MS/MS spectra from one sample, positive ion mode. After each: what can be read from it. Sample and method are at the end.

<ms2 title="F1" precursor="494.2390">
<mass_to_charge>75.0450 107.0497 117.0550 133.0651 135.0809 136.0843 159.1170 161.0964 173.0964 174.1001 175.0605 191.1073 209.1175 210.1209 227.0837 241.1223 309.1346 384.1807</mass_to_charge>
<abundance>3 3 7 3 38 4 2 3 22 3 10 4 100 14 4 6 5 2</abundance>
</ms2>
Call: Small ions: 135.0809 C9H11O+, 117.0550 C5H9O3+. Formula: undetermined. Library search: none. Eluted at 6.9 min.

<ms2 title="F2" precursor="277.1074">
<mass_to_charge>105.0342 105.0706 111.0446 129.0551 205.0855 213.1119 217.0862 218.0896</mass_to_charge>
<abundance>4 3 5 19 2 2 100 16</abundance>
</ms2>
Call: Neutral losses: C2H4O2 to 217.0862. Ranked ion formulas (unconfirmed): C15H17O5+ 0.62. If right, neutral C15H16O5, [M+H]+. If C15H17O5+: fragments: 217.0862 C13H13O3+, 129.0551 C6H9O3+, 111.0446 C6H7O2+, 105.0342 C7H5O+. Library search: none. Eluted at 6.9 min.

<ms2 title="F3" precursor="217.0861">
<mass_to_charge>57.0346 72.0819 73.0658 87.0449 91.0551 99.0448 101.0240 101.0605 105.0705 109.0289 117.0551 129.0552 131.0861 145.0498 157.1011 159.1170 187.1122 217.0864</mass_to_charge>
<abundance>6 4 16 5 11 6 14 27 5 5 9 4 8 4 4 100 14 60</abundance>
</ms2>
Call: Ion formula probably C13H13O3+. The call may need more than this one scan. Eluted at 6.9 min.

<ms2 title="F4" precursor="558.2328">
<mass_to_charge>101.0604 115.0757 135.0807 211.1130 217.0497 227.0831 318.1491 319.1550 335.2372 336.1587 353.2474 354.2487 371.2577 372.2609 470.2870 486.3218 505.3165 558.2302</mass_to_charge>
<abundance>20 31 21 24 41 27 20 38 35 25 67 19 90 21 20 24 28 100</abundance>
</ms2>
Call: Small ions: 135.0807 C9H11O+, 115.0757 C6H11O2+, 101.0604 C5H9O2+. Formula: undetermined. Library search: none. Eluted at 6.9 min.

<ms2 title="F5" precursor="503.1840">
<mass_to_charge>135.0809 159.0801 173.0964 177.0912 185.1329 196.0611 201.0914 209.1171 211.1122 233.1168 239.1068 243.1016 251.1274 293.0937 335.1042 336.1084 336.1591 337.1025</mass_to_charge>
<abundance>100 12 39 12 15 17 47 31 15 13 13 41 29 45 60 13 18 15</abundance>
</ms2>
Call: Small ions: 135.0809 C9H11O+. Formula: undetermined. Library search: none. Eluted at 6.9 min.

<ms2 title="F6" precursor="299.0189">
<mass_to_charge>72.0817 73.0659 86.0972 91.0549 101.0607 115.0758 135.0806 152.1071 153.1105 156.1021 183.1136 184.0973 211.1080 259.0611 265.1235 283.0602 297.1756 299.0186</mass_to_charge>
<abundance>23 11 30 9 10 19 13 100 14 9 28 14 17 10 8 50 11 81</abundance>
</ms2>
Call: Small ions: 101.0607 C5H9O2+, 91.0549 C7H7+, 86.0972 C5H12N+, 72.0817 C4H10N+. Formula: undetermined. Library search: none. Eluted at 6.9 min.

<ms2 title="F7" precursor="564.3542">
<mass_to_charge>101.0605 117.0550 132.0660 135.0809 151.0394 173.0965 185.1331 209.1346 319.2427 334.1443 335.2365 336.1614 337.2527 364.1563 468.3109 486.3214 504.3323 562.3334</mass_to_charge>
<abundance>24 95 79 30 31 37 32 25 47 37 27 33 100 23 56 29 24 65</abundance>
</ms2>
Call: Small ions: 135.0809 C9H11O+, 132.0660 C5H10NO3+, 117.0550 C5H9O3+, 101.0605 C5H9O2+. Formula: undetermined. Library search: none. Eluted at 6.9 min.

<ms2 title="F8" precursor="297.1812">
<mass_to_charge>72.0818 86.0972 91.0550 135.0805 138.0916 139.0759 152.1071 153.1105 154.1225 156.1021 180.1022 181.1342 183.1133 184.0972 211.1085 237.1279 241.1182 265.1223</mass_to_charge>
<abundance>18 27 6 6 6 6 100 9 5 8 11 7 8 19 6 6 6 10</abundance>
<annotation>"C4H10N+" "C5H12N+" "C7H7+" "C9H11O+" "C8H12NO+" "C8H11O2+" "C9H14NO+" "" "C9H16NO+" "C8H14NO2+" "C10H14NO2+" "C10H17N2O+" "C9H15N2O2+" "C9H14NO3+" "C10H15N2O3+" "" "C11H17N2O4+" ""</annotation>
</ms2>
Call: Ion formula probably C15H25N2O4+. The call may need more than this one scan. Eluted at 6.9 min.

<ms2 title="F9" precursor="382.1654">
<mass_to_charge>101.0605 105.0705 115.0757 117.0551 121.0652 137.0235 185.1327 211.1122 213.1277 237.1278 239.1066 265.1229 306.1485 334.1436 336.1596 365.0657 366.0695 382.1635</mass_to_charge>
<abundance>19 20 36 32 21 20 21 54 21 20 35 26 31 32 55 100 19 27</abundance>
<annotation>"C5H9O2+" "C8H9+" "C6H11O2+" "C5H9O3+" "C8H9O+" "C7H5O3+" "C14H17+" "C15H15O+" "C15H17O+" "C17H17O+" "C16H15O2+" "C18H17O2+" "" "C21H20NO3+" "C21H22NO3+" "" "" "C22H24NO5+ (precursor)"</annotation>
</ms2>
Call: Ion formula probably C22H24NO5+. Possibly formed in the source. Eluted at 7.0 min.

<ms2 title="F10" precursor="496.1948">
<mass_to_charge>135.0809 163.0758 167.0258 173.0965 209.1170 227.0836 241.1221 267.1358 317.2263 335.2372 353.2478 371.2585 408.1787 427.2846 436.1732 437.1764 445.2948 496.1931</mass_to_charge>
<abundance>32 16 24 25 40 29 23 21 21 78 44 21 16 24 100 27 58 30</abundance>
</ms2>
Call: Likely calcium adduct ion: CaC18H36N2O11+. Eluted at 7.0 min.

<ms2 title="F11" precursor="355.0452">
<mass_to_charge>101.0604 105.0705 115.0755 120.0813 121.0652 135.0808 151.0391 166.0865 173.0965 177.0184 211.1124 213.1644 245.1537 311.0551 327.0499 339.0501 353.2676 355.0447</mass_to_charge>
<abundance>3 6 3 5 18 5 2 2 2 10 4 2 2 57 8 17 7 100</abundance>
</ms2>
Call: Ranked ion formulas (unconfirmed): C18H11O8+ 0.66. If C18H11O8+: fragments: 327.0499 C17H11O7+, 311.0551 C17H11O6+, 177.0184 C9H5O4+. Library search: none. Eluted at 7.0 min.

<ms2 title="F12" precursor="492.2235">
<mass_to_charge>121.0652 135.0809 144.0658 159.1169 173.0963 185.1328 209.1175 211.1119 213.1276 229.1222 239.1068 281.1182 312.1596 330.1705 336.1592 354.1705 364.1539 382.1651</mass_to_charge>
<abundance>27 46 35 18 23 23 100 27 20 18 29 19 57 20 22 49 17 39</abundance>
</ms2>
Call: Small ions: 159.1169 C12H15+, 144.0658 C6H10NO3+, 135.0809 C9H11O+, 121.0652 C8H9O+. Ranked ion formulas (unconfirmed): C25H34NO9+ 0.45. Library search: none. Eluted at 7.0 min.

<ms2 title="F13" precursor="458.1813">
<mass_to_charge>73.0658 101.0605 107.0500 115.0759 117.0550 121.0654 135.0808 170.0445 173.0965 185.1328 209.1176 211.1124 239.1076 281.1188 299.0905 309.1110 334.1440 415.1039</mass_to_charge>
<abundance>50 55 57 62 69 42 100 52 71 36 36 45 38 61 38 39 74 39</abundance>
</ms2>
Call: Small ions: 135.0808 C9H11O+, 121.0654 C8H9O+, 117.0550 C5H9O3+, 115.0759 C6H11O2+, 107.0500 C7H7O+, 101.0605 C5H9O2+. Formula: undetermined. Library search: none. Eluted at 7.0 min.

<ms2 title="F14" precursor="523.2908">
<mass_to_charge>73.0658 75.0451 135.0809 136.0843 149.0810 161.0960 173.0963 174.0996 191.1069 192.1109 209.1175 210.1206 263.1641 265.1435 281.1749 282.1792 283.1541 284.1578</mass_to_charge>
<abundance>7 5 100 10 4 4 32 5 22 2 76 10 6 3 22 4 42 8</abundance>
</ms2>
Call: Small ions: 135.0809 C9H11O+. Ranked ion formulas (unconfirmed): C29H39N4O5+ 0.11. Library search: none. Eluted at 7.0 min.

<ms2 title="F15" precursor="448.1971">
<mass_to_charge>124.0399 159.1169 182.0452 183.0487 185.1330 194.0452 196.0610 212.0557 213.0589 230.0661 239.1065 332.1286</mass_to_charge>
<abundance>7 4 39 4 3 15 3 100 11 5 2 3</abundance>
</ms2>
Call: Ranked ion formulas (unconfirmed): C23H30NO8+ 0.56. If C23H30NO8+: fragment formulas: 230.0661 C9H12NO6+, 212.0557 C9H10NO5+, 194.0452 C9H8NO4+, 182.0452 C8H8NO4+, 159.1169 C12H15+. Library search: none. Eluted at 7.0 min.

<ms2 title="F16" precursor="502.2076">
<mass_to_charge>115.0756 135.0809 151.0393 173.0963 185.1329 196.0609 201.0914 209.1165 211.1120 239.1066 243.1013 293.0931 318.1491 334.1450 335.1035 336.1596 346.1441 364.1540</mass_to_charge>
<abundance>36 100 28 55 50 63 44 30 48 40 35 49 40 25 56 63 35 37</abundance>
<annotation>"C6H11O2+" "C9H11O+" "C8H7O3+" "C12H13O+" "C14H17+" "C9H10NO4+" "C13H13O2+" "" "C15H15O+" "C16H15O2+" "" "" "C21H20NO2+" "C21H20NO3+" "" "C21H22NO3+" "" "C19H24O7+•"</annotation>
</ms2>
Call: Ion formula probably C26H32NO9+. A better scan would help confirm this. Eluted at 7.0 min.

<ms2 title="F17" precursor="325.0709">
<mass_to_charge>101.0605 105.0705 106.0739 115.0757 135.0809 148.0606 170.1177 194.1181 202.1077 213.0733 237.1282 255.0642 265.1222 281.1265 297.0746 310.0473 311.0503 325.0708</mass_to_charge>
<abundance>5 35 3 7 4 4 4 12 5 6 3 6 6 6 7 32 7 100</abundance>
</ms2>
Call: Ion formula probably C18H13O6+. Another ion of the same compound would help confirm this. Eluted at 7.0 min.

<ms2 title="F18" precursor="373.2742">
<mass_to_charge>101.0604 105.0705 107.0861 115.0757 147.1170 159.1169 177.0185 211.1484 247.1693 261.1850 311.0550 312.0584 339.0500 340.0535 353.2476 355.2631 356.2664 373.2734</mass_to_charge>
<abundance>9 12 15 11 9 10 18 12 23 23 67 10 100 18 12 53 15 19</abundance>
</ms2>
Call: Ion formula probably C24H37O3+. Much of the strong signal is not assigned to this ion. Eluted at 7.0 min.

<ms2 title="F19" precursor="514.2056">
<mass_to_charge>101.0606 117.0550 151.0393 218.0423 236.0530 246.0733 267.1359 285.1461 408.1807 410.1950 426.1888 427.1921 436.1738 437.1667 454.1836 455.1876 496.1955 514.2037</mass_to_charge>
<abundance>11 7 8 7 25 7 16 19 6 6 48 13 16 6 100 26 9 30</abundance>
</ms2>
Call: Small ions: 117.0550 C5H9O3+, 101.0606 C5H9O2+. Formula: undetermined. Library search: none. Eluted at 7.0 min.

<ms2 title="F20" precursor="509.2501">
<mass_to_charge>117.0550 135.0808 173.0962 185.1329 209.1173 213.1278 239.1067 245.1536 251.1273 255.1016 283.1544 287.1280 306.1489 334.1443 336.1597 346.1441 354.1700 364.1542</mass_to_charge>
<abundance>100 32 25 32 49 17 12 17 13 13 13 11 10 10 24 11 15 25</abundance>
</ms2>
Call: Small ions: 135.0808 C9H11O+, 117.0550 C5H9O3+. Formula: undetermined. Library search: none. Eluted at 7.0 min.

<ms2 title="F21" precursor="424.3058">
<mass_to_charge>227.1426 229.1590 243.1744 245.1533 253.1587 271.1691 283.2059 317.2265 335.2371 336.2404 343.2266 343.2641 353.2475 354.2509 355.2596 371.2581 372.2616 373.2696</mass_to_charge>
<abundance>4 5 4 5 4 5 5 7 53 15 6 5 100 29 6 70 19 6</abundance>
<annotation>"" "C16H21O+" "" "" "" "" "" "" "C24H31O+" "" "C22H31O3+" "C23H35O2+" "C24H33O2+" "" "" "C24H35O3+" "" ""</annotation>
</ms2>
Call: [M+NH4]+ of C24H38O5; probably 3-Dehydrocholic acid, CC(CCC(=O)O)C1CCC2C3C(O)CC4CC(=O)CCC4(C)C3CC(O)C12C or a near isomer. Class: Steroids and steroid derivatives. Eluted at 7.0 min.
Candidates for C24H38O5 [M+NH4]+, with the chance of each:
3-Dehydrocholic acid, CC(CCC(=O)O)C1CCC2C3C(O)CC4CC(=O)CCC4(C)C3CC(O)C12C (0.19)
something else (0.81)

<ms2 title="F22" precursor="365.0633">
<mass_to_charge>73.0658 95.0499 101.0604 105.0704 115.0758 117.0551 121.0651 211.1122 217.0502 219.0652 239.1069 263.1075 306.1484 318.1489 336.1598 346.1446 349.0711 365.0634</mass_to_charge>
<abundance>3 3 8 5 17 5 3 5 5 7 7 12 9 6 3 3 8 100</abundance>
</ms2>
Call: Ion formula probably C18H14NaO7+. Another ion of the same compound would help confirm this. Eluted at 7.0 min.

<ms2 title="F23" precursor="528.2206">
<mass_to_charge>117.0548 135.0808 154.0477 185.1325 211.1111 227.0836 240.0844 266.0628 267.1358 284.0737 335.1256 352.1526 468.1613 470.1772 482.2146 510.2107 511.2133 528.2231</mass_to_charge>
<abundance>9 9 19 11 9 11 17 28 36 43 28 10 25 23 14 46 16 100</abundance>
<annotation>"C5H9O3+" "C9H11O+" "C5H9NNaO3+" "C14H17+" "C13H16NaO+" "" "C9H15NNaO5+" "" "C16H20NaO2+" "" "C19H20NaO4+" "C19H23NNaO4+" "" "" "C25H33NNaO7+" "C26H33NNaO8+" "" "C26H35NNaO9+ (precursor)"</annotation>
</ms2>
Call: Ion C26H35NNaO9+, likely [M+Na]+ of C26H35NO9; structure open. Another ion of the same compound would help confirm this. Eluted at 7.0 min.

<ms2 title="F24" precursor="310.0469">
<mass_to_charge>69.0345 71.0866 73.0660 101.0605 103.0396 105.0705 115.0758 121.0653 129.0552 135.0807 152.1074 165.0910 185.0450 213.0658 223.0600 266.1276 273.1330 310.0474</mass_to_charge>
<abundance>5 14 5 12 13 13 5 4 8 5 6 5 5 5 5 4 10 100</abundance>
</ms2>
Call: Small ions: 135.0807 C9H11O+, 129.0552 C6H9O3+, 121.0653 C8H9O+, 105.0705 C8H9+, 103.0396 C4H7O3+, 101.0605 C5H9O2+. Formula: undetermined. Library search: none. Eluted at 7.0 min.

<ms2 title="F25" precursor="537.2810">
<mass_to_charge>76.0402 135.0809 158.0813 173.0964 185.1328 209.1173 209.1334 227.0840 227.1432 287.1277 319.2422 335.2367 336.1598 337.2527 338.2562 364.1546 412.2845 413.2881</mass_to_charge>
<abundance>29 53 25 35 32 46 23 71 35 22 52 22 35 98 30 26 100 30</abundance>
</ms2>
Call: Small ions: 135.0809 C9H11O+, 76.0402 C2H6NO2+. Formula: undetermined. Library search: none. Eluted at 7.0 min.

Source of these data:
Sample origin: Fusarium fujikuroi
Instrument: Q Exactive
Study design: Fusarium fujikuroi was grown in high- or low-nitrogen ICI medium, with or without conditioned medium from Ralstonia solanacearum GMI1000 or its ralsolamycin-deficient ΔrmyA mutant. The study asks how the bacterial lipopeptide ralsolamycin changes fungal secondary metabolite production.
This injection: medium: low-nitrogen ICI medium (6 mM NH4NO3); treatment: conditioned medium of R. solanacearum ΔrmyA mutant (no ralsolamycin); material: culture extract
Project: Fusarium
